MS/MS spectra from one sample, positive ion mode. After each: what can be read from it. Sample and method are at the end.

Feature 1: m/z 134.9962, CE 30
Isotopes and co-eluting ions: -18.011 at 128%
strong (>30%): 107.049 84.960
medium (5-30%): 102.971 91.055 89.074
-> Neutral losses: CH4O to 102.971. No formula scored well. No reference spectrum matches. Elutes at 4.1 min.

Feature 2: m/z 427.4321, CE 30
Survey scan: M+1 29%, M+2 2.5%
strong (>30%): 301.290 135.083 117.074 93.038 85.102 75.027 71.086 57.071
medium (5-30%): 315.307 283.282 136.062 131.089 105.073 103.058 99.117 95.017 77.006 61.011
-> Low-mass fragments fit 136.062 C5H6N5+, 99.117 C7H15+, 85.102 C6H13+, 71.086 C5H11+. Often a marker: 136.062 (protonated adenine); isomers are possible. No formula scored well. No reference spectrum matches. Elutes at 4.1 min.

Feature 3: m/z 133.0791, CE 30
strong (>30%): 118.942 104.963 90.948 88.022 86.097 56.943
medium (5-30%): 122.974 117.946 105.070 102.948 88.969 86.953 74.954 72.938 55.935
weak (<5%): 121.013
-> Best ion formula, uncertain: C5H13N2S+. Much of the strong signal is not assigned to this ion. Elutes at 4.1 min.

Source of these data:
Species: Homo sapiens
Mass spectrometer: Agilent 6545 QTOF
Extract: 80% methanol
Genotype: control (empty vector)
Material: breast cancer cells
Strain: MDA-MB-231
Run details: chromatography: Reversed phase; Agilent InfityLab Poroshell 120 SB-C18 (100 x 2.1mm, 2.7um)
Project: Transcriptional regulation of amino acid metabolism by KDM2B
